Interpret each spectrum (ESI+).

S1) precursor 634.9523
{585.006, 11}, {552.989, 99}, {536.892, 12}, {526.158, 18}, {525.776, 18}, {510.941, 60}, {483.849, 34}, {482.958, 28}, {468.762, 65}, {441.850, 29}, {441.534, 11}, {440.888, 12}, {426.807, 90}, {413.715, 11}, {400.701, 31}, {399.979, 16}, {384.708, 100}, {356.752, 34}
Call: Reads as inorganic or metal-containing ion. Confidence 0.65. Elutes at 30.6 min.

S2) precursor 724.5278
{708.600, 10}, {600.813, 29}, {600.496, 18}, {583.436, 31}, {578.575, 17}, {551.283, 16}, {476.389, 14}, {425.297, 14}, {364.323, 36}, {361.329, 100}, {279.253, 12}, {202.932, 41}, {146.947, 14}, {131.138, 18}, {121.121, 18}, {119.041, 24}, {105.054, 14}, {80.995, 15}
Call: Tentative composition C41H75NO7P+. Elutes at 30.7 min.

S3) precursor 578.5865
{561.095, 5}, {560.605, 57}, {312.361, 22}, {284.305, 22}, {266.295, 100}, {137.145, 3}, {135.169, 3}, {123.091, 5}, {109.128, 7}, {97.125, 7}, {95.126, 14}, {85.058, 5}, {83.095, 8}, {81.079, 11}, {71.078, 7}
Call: Tentative composition C38H76NO2+. Confidence 0.70. Elutes at 30.6 min.
Annotated peaks: 312.361 C21H46N+

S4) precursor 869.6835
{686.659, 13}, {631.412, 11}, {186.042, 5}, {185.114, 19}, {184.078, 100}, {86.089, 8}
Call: Tentative composition C50H95NO8P+. What was isolated is the M+1 isotope of that ion. Elutes at 30.6 min.

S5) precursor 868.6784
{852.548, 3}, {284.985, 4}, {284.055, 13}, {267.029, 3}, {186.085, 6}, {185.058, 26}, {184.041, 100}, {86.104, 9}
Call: Tentative composition C50H95NO8P+. This scan alone may not settle the call. Elutes at 30.7 min.

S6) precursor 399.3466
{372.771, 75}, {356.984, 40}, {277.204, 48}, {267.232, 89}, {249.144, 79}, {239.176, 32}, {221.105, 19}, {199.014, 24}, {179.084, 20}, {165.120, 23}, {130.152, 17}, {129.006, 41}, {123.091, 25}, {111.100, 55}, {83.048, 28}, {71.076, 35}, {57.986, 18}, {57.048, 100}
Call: Tentative composition C24H47O4+. Some main peaks are unassigned, so the spectrum may be mixed. Elutes at 30.6 min.

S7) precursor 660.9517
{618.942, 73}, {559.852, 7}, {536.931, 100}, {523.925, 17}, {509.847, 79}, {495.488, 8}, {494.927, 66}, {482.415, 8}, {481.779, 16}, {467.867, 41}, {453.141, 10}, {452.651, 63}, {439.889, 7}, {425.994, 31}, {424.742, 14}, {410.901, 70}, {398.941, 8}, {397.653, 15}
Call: Reads as inorganic or metal-containing ion. Confidence 0.65. Elutes at 30.5 min.

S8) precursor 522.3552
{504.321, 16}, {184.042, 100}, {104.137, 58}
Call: Tentative composition C26H53NO7P+. This scan alone may not settle the call. Elutes at 30.6 min.

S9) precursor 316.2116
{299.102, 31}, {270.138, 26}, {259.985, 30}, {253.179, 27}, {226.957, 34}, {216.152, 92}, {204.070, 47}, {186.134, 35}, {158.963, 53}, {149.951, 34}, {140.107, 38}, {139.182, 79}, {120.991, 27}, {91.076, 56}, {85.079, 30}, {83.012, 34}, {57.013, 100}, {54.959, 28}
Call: Tentative composition C16H30NO5+. Some main peaks are unassigned, so the spectrum may be mixed. Elutes at 30.7 min.

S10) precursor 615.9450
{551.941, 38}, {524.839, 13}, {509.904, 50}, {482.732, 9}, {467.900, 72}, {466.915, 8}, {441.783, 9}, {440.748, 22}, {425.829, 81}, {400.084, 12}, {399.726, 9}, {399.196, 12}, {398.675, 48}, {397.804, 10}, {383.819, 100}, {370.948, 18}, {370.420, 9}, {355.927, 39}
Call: Reads as inorganic or metal-containing ion. Confidence 0.65. Elutes at 30.7 min.

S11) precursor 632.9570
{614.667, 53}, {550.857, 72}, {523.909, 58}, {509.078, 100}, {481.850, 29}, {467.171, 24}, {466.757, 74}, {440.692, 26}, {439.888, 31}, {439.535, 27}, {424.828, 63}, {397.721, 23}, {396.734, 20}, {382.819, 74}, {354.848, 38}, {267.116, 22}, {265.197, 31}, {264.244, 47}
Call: Reads as inorganic or metal-containing ion. Confidence 0.65. Elutes at 30.6 min.

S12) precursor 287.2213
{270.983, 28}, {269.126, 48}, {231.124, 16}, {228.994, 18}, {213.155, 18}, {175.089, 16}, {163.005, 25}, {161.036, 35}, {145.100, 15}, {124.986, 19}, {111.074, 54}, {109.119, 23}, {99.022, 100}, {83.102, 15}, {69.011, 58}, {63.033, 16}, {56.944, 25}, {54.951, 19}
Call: No confident match or formula. Elutes at 30.6 min.

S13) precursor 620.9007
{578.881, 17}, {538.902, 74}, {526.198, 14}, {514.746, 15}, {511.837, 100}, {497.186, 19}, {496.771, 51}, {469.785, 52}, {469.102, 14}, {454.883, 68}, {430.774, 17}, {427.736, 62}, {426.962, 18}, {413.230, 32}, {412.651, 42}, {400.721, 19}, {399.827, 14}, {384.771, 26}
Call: Reads as inorganic or metal-containing ion. Confidence 0.65. Elutes at 30.6 min.

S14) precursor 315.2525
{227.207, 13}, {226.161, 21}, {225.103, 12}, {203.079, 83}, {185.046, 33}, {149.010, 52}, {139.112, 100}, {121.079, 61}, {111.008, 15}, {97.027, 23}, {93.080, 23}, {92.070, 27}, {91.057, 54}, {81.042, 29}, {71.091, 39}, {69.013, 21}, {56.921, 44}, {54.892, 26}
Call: Not annotated. Elutes at 30.5 min.

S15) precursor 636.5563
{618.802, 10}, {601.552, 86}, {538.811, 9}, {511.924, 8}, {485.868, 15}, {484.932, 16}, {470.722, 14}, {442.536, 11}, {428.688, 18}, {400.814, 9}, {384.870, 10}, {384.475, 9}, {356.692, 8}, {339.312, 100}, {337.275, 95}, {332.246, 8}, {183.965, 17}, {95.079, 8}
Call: Tentative composition C39H74NO5+. Elutes at 30.6 min.

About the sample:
Source: Homo sapiens
Mass spectrometer: Orbitrap Eclipse
Material: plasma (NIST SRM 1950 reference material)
Method: MS/MS in quadrupole linear ion trap
Study: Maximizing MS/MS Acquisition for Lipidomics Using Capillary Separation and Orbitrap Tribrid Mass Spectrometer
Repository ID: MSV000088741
